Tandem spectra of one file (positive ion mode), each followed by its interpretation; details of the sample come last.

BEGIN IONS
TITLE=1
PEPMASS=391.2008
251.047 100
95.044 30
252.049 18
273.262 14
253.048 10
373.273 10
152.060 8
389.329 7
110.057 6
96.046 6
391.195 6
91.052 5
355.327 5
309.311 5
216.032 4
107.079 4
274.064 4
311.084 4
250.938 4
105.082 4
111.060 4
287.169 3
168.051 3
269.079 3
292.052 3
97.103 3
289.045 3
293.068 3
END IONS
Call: Likely Isodecyl diphenyl phosphate, CC(C)CCCCCCCOP(=O)(Oc1ccccc1)Oc1ccccc1 or a close isomer (C22H31O4P, [M+H]+). Likely class: Organic phosphoric acids and derivatives. Estimated probability 0.75. Observed at 29.6 min.
Peak assignments: m/z 91.052 C7H7+; m/z 251.047 C12H12O4P+ (loss of C10H20)
Structure candidates for C22H31O4P [M+H]+, most likely first: Isodecyl diphenyl phosphate, CC(C)CCCCCCCOP(=O)(Oc1ccccc1)Oc1ccccc1 43%; 3,7-dimethyloctyl diphenyl phosphate, CC(C)CCCC(C)CCOP(=O)(Oc1ccccc1)Oc1ccccc1 10%; decyl diphenyl phosphate, CCCCCCCCCCOP(=O)(Oc1ccccc1)Oc1ccccc1 4%; something else 43%

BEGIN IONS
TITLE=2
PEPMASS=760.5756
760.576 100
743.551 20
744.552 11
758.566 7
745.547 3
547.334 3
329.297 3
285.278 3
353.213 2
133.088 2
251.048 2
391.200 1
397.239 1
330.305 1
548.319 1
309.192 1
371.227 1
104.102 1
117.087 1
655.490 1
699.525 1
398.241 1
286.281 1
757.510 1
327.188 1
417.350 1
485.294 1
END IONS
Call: Likely formula C38H78O13 ([M+NH4]+, ion C38H82NO13+). Estimated probability 0.80. Observed at 29.9 min.
Peak assignments: m/z 285.278 C18H37O2+; m/z 371.227 C16H35O9+; m/z 547.334 C24H51O13+; m/z 548.319 C23H50NO13+; m/z 655.490 C34H71O11+ (loss of C4H11NO2); m/z 699.525 C36H75O12+ (loss of C2H7NO); m/z 743.551 C38H79O13+ (loss of NH3); m/z 760.576 precursor
Structure candidates for C38H78O13 [M+NH4]+, most likely first: CCCCCCCCCCCCCCOCCOCCOCCOCCOCCOCCOCCOCCOCCOCCOCCOCCO 49%; something else 51%

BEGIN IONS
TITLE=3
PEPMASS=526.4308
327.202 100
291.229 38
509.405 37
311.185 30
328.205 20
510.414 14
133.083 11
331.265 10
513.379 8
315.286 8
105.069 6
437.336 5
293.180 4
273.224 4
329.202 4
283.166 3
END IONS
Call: Tentative composition C27H60NO8+. Estimated probability 0.60. Observed at 28.3 min.
Peak assignments: m/z 105.069 C8H9+; m/z 327.202 C14H31O8+ (loss of C13H29N); m/z 509.405 C27H57O8+ (loss of NH3)
Structure candidates for C27H56O8 [M+NH4]+, most likely first: CCCCCCCCCCCCCOCCOCCOCCOCCOCCOCCOCCO 7%; CC(C)CCCCCCCCCCOCCOCCOCCOCCOCCOCCOCCO 4%; something else 89%

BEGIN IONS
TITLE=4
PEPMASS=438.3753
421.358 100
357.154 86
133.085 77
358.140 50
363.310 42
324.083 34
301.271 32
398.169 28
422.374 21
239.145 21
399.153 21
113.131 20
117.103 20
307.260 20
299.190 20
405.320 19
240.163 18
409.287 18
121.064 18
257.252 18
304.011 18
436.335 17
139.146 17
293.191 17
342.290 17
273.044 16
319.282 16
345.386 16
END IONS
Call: Tentative composition C23H52NO6+. This spectrum alone may not be enough to confirm it. Much of the strong signal is not assigned to this ion. Observed at 28.6 min.

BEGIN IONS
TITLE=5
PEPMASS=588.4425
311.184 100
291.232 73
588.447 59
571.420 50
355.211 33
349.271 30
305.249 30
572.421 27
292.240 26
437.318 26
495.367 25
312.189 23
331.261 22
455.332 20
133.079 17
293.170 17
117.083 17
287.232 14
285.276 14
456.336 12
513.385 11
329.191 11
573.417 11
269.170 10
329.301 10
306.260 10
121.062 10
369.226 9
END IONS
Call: Likely formula C32H58O8 ([M+NH4]+, ion C32H62NO8+). Estimated probability 0.75. Observed at 28.9 min.
Peak assignments: m/z 285.276 C18H37O2+; m/z 291.232 C19H31O2+; m/z 305.249 C20H33O2+; m/z 306.260 C16H36NO4+; m/z 311.184 C17H27O5+; m/z 329.191 C17H29O6+; m/z 329.301 C20H41O3+; m/z 455.332 C26H47O6+ (loss of C6H15NO2); m/z 495.367 C29H51O6+ (loss of C3H11NO2); m/z 571.420 C32H59O8+ (loss of NH3); m/z 588.447 precursor

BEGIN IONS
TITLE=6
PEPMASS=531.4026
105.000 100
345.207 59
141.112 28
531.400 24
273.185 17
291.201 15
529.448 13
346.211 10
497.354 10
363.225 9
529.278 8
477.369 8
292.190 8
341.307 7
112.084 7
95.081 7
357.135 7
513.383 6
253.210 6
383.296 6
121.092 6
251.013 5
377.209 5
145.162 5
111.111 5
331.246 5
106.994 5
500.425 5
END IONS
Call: Tentative composition C33H55O5+. This scan alone may not settle the call. Much of the strong signal is not assigned to this ion. Observed at 29.8 min.

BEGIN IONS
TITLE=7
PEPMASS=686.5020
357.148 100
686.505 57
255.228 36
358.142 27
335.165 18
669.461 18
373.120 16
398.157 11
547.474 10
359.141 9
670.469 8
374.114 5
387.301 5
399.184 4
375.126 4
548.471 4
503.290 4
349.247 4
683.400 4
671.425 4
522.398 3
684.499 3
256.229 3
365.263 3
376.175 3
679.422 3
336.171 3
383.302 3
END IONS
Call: Candidate ion formulas, none certain: C41H68NO7+ 0.24. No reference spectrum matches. Observed at 28.2 min.

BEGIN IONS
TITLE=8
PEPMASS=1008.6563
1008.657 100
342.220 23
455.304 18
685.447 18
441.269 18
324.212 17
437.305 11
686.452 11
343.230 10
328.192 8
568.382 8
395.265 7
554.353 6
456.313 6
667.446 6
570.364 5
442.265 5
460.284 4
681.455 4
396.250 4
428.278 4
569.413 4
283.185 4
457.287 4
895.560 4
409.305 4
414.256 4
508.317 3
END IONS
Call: Likely Surfactin A, CC(C)CCCCCCCC1CC(=O)NC(CCC(=O)O)C(=O)NC(CC(C)C)C(=O)NC(CC(C)C)C(=O)NC(C(C)C)C(=O)NC(CC(=O)O)C(=O)NC(CC(C)C)C(=O)NC(CC(C)C)C(=O)O1 or a close isomer (C51H89N7O13, [M+H]+). Likely class: Peptidomimetics. Estimated probability 0.75. Observed at 28.9 min.
Structure candidates for C51H89N7O13 [M+H]+, most likely first: Surfactin A, CC(C)CCCCCCCC1CC(=O)NC(CCC(=O)O)C(=O)NC(CC(C)C)C(=O)NC(CC(C)C)C(=O)NC(C(C)C)C(=O)NC(CC(=O)O)C(=O)NC(CC(C)C)C(=O)NC(CC(C)C)C(=O)O1 31%; CCC(C)CCCCCCC1CC(=O)NC(CCC(=O)O)C(=O)NC(CC(C)C)C(=O)NC(CC(C)C)C(=O)NC(C(C)C)C(=O)NC(CC(=O)O)C(=O)NC(CC(C)C)C(=O)NC(CC(C)C)C(=O)O1 14%; something else 55%

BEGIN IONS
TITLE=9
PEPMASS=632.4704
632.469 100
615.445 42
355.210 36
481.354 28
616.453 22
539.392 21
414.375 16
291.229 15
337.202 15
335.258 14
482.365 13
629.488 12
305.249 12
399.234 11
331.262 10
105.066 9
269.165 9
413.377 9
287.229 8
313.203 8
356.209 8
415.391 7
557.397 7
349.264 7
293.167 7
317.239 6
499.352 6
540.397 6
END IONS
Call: Tentative composition C34H66NO9+. Estimated probability 0.59. Observed at 28.6 min.
Peak assignments: m/z 291.229 C19H31O2+; m/z 305.249 C20H33O2+; m/z 331.262 C22H35O2+; m/z 335.258 C21H35O3+; m/z 337.202 C19H29O5+; m/z 482.365 C24H52NO8+ (loss of C10H14O); m/z 539.392 C31H55O7+ (loss of C3H11NO2); m/z 557.397 C31H57O8+ (loss of C3H9NO); m/z 615.445 C34H63O9+ (loss of NH3); m/z 632.469 precursor

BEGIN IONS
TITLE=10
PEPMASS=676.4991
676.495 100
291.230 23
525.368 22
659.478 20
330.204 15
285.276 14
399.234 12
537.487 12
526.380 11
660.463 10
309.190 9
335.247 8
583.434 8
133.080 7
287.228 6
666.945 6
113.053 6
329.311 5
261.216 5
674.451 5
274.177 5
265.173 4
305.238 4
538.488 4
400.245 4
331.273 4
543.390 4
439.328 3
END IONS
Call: Tentative composition C36H70NO10+. This scan alone may not settle the call. Estimated probability 0.71. Observed at 28.4 min.
Peak assignments: m/z 285.276 C18H37O2+; m/z 291.230 C19H31O2+; m/z 309.190 C14H29O7+; m/z 330.204 C20H28NO3+; m/z 537.487 C34H65O4+ (loss of C2H5NO6); m/z 543.390 C30H55O8+ (loss of C6H15NO2); m/z 583.434 C30H63O10+ (loss of C6H7N); m/z 660.463 C35H66NO10+ (loss of CH4); m/z 676.495 precursor

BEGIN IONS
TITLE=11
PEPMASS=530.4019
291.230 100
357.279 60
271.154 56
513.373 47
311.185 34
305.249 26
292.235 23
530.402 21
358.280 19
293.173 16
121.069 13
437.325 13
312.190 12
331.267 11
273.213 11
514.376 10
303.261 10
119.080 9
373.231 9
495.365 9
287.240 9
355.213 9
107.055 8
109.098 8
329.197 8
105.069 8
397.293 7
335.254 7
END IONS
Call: Tentative composition C29H56NO7+. This scan alone may not settle the call. Estimated probability 0.61. Observed at 28.1 min.
Peak assignments: m/z 105.069 C8H9+; m/z 271.154 C14H23O5+; m/z 291.230 C19H31O2+; m/z 329.197 C17H29O6+; m/z 397.293 C23H41O5+ (loss of C6H15NO2); m/z 437.325 C26H45O5+ (loss of C3H11NO2); m/z 495.365 C29H51O6+ (loss of H2O + NH3); m/z 513.373 C29H53O7+ (loss of NH3); m/z 530.402 precursor

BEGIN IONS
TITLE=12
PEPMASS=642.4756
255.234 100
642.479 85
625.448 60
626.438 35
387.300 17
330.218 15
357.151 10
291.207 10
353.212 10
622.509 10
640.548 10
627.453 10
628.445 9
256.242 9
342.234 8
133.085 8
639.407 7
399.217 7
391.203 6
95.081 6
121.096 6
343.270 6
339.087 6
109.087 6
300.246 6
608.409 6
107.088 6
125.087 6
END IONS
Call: Ion formula C32H68NO11+; adduct and structure open. This scan alone may not settle the call. Estimated probability 0.90. Observed at 28.3 min.
Peak assignments: m/z 133.085 C6H13O3+; m/z 255.234 C16H31O2+; m/z 291.207 C22H27+; m/z 330.218 C24H28N+; m/z 399.217 C17H35O10+; m/z 625.448 C32H65O11+ (loss of NH3); m/z 626.438 C31H64NO11+ (loss of CH4); m/z 642.479 precursor

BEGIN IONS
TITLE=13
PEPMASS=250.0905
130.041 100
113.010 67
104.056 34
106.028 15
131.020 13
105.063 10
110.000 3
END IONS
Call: Tentatively 1-(4-nitro-2,1,3-benzoxadiazol-7-yl)pyrrolidin-3-amine, NC1CCN(c2ccc([N+](=O)[O-])c3nonc23)C1 (C10H11N5O3, [M+H]+). This scan alone may not settle the call. Estimated probability 0.56. Observed at 28.9 min.
Peak assignments: m/z 106.028 C6H4NO+ (loss of C4H8N4O2)
Structure candidates for C10H11N5O3 [M+H]+, most likely first: 1-(4-nitro-2,1,3-benzoxadiazol-7-yl)pyrrolidin-3-amine, NC1CCN(c2ccc([N+](=O)[O-])c3nonc23)C1 56%; something else 44%

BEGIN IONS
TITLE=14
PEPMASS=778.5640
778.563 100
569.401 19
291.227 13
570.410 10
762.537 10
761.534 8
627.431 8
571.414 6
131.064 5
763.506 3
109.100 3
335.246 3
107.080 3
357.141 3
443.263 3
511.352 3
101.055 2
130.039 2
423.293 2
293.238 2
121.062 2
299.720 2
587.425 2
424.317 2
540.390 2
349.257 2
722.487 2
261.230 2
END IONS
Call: Neutral losses: NH3 to 761.534. Small ions: 107.080 C3H11N2O2+. No formula scored well. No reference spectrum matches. Observed at 29.4 min.

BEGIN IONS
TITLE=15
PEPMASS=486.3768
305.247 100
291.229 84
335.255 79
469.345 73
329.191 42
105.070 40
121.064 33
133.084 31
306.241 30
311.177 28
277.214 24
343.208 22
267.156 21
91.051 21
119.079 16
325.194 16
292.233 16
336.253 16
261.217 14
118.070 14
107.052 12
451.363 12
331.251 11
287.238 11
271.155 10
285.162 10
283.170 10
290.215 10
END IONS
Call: Tentative composition C27H52NO6+. Much of the strong signal is not assigned to this ion. Observed at 28.3 min.

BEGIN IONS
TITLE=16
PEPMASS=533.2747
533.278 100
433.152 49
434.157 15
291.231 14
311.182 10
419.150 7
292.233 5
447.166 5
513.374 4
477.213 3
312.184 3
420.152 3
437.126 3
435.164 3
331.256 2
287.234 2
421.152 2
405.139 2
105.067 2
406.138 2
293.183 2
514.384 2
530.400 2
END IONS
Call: Likely 2-Anilino-3-methyl-6-(dibutylamino)fluoran, CCCCN(CCCC)c1ccc2c(c1)Oc1cc(C)c(Nc3ccccc3)cc1C21OC(=O)c2ccccc21 or a close isomer (C35H36N2O3, [M+H]+). Likely class: Benzopyrans. Estimated probability 0.83. Observed at 28.4 min.
Peak assignments: m/z 433.152 C28H21N2O3+ (loss of C7H16); m/z 435.164 C28H23N2O3+ (loss of C7H14); m/z 447.166 C29H23N2O3+ (loss of C6H14); m/z 477.213 C31H29N2O3+ (loss of C4H8); m/z 533.278 precursor
Structure candidates for C35H36N2O3 [M+H]+, most likely first: 2-Anilino-3-methyl-6-(dibutylamino)fluoran, CCCCN(CCCC)c1ccc2c(c1)Oc1cc(C)c(Nc3ccccc3)cc1C21OC(=O)c2ccccc21 42%; something else 58%

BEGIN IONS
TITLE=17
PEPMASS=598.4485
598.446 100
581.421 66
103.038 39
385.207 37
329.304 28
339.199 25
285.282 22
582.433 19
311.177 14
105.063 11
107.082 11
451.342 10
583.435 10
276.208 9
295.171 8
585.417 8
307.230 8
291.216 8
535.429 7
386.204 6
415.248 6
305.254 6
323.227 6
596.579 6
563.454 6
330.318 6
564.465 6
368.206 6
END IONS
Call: Neutral losses: NH3 to 581.421. Small ions: 103.038 C4H7O3+. No formula scored well. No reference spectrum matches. Observed at 29.9 min.

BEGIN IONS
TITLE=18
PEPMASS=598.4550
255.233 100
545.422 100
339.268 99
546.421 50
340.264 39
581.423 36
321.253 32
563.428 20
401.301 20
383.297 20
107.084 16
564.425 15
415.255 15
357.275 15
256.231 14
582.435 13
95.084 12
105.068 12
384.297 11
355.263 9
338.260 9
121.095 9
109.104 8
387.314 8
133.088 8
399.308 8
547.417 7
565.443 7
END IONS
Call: Neutral losses: NH3 to 581.423. Small ions: 121.095 C4H13N2O2+. No formula scored well. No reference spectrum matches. Observed at 28.4 min.

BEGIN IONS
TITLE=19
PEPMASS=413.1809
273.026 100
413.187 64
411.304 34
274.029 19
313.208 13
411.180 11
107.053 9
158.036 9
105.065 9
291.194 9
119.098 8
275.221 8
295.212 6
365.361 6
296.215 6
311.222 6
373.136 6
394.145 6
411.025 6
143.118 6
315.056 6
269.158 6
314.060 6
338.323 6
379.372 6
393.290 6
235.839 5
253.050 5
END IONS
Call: Tentatively Isodecyl diphenyl phosphate, CC(C)CCCCCCCOP(=O)(Oc1ccccc1)Oc1ccccc1 or a related isomer (C22H31O4P, [M+Na]+). Another ion of the same compound would help confirm this. Estimated probability 0.65. Observed at 29.7 min.
Peak assignments: m/z 273.026 C12H11NaO4P+ (loss of C10H20); m/z 413.187 precursor

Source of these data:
Source: Bacteria (unidentified marine isolate)
Mass spectrometer: micrOTOF-Q II
Preparation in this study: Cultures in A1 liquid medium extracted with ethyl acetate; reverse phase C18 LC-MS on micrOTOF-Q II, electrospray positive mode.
Sample metadata: method: C18 reverse phase, ESI positive, micrOTOF-Q II; insecticidal activity class: C; material: bacterial culture extract; medium: A1 liquid medium; extract: ethyl acetate
Study: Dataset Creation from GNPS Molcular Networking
